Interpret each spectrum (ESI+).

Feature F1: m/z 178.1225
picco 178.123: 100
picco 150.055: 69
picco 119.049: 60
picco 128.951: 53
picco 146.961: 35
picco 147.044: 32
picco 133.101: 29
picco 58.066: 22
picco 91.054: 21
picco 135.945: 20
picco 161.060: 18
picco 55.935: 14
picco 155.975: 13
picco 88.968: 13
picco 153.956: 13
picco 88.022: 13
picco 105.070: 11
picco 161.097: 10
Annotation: C11H16NO+; most likely C11H15NO as [M+H]+. No structure assigned. Much of the strong signal is not assigned to this ion. RT = 8.7 min

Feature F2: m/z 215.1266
picco 151.075: 100 (C9H11O2+)
picco 123.080: 100
picco 84.960: 84
picco 176.938: 69
picco 181.086: 55 (C10H13O3+)
picco 95.086: 42 (C7H11+)
picco 158.928: 36
picco 99.044: 35 (C5H7O2+)
picco 127.112: 34 (C8H15O+)
picco 157.026: 33
picco 81.070: 32 (C6H9+)
picco 215.126: 32 (C11H19O4+ precursor)
picco 155.107: 31 (C9H15O2+)
picco 179.107: 29 (C11H15O2+)
picco 204.933: 25
picco 199.096: 18 (C10H15O4+)
picco 194.949: 13
picco 105.070: 13 (C8H9+)
Annotation: Best ion formula, uncertain: C11H19O4+. This ion alone may not settle the call. RT = 8.4 min

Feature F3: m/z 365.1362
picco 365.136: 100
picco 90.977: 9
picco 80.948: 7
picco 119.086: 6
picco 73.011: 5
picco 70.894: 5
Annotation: Best ion formula, uncertain: C20H22NaO5+. This scan alone may not settle the call. RT = 8.5 min

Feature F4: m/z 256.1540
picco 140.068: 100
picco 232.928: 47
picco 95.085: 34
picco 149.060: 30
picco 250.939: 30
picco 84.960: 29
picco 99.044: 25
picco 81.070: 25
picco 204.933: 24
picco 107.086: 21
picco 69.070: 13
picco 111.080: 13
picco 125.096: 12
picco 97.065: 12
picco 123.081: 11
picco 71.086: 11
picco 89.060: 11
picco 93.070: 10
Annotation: The ion is C13H22NO4+. This ion alone may not settle the call. Much of the strong signal is not assigned to this ion. RT = 8.6 min

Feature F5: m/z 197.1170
picco 151.039: 100
picco 179.070: 36
picco 123.081: 30
picco 125.060: 28 (C7H9O2+)
picco 73.029: 26 (C3H5O2+)
picco 105.034: 23 (C7H5O+)
picco 151.076: 23 (C9H11O2+)
picco 140.071: 18
picco 179.106: 18 (C11H15O2+)
picco 137.060: 17 (C8H9O2+)
picco 95.049: 16 (C6H7O+)
picco 150.055: 15
picco 85.029: 14 (C4H5O2+)
picco 178.050: 14
picco 197.118: 14 (C11H17O3+ precursor)
picco 133.102: 14
picco 81.070: 13 (C6H9+)
picco 105.070: 12 (C8H9+)
Annotation: The ion is C11H17O3+. RT = 8.6 min.
Chance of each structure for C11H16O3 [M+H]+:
Loliolide, CC1(C)CC(O)CC2(C)OC(=O)C=C12, p=0.14
something else, p=0.86

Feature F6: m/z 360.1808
picco 163.075: 100 (C10H11O2+)
picco 105.033: 42 (C7H5O+)
picco 149.060: 13 (C9H9O2+)
picco 129.018: 9 (C5H5O4+)
picco 164.079: 8
Annotation: Tentatively Di(propylene glycol) dibenzoate, CC(COCC(C)OC(=O)c1ccccc1)OC(=O)c1ccccc1 (C20H22O5, [M+NH4]+). Class: Benzene and substituted derivatives. RT = 8.6 min.
Chance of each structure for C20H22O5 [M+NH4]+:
Di(propylene glycol) dibenzoate, CC(COCC(C)OC(=O)c1ccccc1)OC(=O)c1ccccc1, p=0.62
2-(2-benzoyloxypropoxy)propyl benzoate, CC(COC(=O)c1ccccc1)OCC(C)OC(=O)c1ccccc1, p=0.14
2-(1-benzoyloxypropan-2-yloxy)propyl benzoate, CC(COC(=O)c1ccccc1)OC(C)COC(=O)c1ccccc1, p=0.06
3-(3-benzoyloxypropoxy)propyl benzoate, O=C(OCCCOCCCOC(=O)c1ccccc1)c1ccccc1, p=0.04
something else, p=0.14

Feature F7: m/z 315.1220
picco 149.060: 100 (C9H9O2+ (piece *CCOC(=O)c1ccccc1))
picco 105.034: 18 (C7H5O+ benzoyl)
picco 150.063: 10
Annotation: Likely Diethylene glycol dibenzoate, O=C(OCCOCCOC(=O)c1ccccc1)c1ccccc1 (C18H18O5, [M+H]+). RT = 8.5 min.
Chance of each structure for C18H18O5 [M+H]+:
Diethylene glycol dibenzoate, O=C(OCCOCCOC(=O)c1ccccc1)c1ccccc1, p=0.84
something else, p=0.16

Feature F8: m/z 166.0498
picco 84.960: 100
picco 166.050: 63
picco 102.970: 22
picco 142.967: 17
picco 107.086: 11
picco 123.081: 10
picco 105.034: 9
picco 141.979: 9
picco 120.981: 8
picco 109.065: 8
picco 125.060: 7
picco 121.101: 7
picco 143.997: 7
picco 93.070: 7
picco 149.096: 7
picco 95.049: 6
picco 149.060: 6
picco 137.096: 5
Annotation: Best ion formula, uncertain: C8H8NO3+. This spectrum alone may not be enough to confirm it. Much of the strong signal is not assigned to this ion. RT = 8.6 min

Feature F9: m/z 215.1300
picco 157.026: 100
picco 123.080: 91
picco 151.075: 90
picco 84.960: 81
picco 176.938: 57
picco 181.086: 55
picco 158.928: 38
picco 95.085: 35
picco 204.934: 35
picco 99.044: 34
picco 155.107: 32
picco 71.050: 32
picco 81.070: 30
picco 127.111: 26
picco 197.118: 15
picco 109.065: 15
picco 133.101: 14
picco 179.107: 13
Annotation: Small ions: 95.085 C7H11+, 81.070 C6H9+. RT = 8.6 min

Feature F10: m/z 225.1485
picco 207.138: 100 (C13H19O2+)
picco 99.044: 50 (C5H7O2+)
picco 149.096: 42
picco 155.975: 41
picco 123.080: 32
picco 121.101: 29
picco 71.049: 28 (C4H7O+)
picco 107.086: 28 (C8H11+)
picco 200.973: 27
picco 189.127: 27 (C13H17O+)
picco 119.086: 27 (C9H11+)
picco 177.957: 25
picco 225.148: 25 (C13H21O3+ precursor)
picco 95.049: 21 (C6H7O+)
picco 109.065: 20 (C7H9O+)
picco 137.096: 19 (C9H13O+)
picco 161.133: 19 (C12H17+)
picco 93.070: 19 (C7H9+)
Annotation: C13H21O3+; most likely C13H20O3 as [M+H]+. No structure assigned. RT = 8.4 min

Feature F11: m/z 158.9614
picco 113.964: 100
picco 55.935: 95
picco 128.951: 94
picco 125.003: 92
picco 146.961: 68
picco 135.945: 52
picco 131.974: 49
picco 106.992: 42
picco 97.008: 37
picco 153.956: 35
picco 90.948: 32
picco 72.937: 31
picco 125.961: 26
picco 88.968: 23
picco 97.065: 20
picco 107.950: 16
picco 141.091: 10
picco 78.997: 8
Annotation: Reads as inorganic or metal-containing ion. RT = 8.7 min

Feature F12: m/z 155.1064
picco 113.964: 100
picco 95.085: 58 (C7H11+)
picco 67.055: 53 (C5H7+)
picco 109.101: 49 (C8H13+)
picco 72.937: 48
picco 131.974: 38
picco 95.049: 28 (C6H7O+)
picco 81.070: 21 (C6H9+)
picco 90.948: 21
picco 71.086: 19 (C5H11+)
picco 71.049: 19 (C4H7O+)
picco 109.065: 17 (C7H9O+)
picco 155.106: 17 (C9H15O2+ precursor)
picco 55.055: 14 (C4H7+)
picco 137.096: 13 (C9H13O+)
picco 93.070: 13 (C7H9+)
picco 85.028: 13 (C4H5O2+)
picco 97.065: 11 (C6H9O+)
Annotation: The ion is C9H15O2+. RT = 8.7 min.
Chance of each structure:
5-pentyl-3H-furan-2-one, CCCCCC1=CCC(=O)O1 as [M+H]+, p=0.05
4-oxononanoic acid, CCCCCC(=O)CCC(=O)O as [M+H-H2O]+, p=0.05
something else, p=0.90

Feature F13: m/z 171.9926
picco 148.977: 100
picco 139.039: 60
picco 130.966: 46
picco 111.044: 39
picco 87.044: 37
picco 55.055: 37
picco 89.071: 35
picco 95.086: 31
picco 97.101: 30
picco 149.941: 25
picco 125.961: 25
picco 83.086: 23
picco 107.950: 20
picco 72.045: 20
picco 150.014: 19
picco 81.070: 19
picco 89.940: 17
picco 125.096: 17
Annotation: Probably not a sample metabolite as such: iron adduct ion, FeC4H8N2O2+. This scan alone may not settle the call. RT = 8.4 min

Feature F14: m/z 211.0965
picco 149.060: 100 (C9H9O2+)
picco 105.034: 61 (C7H5O+)
picco 150.063: 11
picco 106.037: 5
picco 99.044: 3
Annotation: Tentatively 2-(2-Hydroxyethoxy)ethyl benzoate, O=C(OCCOCCO)c1ccccc1 or a related isomer (C11H14O4, [M+H]+). Class: Benzene and substituted derivatives. RT = 8.7 min.
Chance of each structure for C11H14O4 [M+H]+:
2-(2-Hydroxyethoxy)ethyl benzoate, O=C(OCCOCCO)c1ccccc1, p=0.45
something else, p=0.55

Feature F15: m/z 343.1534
picco 163.075: 100 (C10H11O2+)
picco 105.034: 71 (C7H5O+)
picco 164.079: 12
picco 106.037: 5
Annotation: Tentatively Di(propylene glycol) dibenzoate, CC(COCC(C)OC(=O)c1ccccc1)OC(=O)c1ccccc1 (C20H22O5, [M+H]+). Class: Benzene and substituted derivatives. RT = 8.4 min.
Chance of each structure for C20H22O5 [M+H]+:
Di(propylene glycol) dibenzoate, CC(COCC(C)OC(=O)c1ccccc1)OC(=O)c1ccccc1, p=0.61
2-(2-benzoyloxypropoxy)propyl benzoate, CC(COC(=O)c1ccccc1)OCC(C)OC(=O)c1ccccc1, p=0.11
3-(3-benzoyloxypropoxy)propyl benzoate, O=C(OCCCOCCCOC(=O)c1ccccc1)c1ccccc1, p=0.10
2-(1-benzoyloxypropan-2-yloxy)propyl benzoate, CC(COC(=O)c1ccccc1)OC(C)COC(=O)c1ccccc1, p=0.09
something else, p=0.09

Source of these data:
Organism: Homo sapiens
Instrument: Q Exactive
Sample metadata: method: C18 reverse phase, positive ESI, Q Exactive; time: day 3; material: oral cavity swab; extract: ethanol-water (9:1)
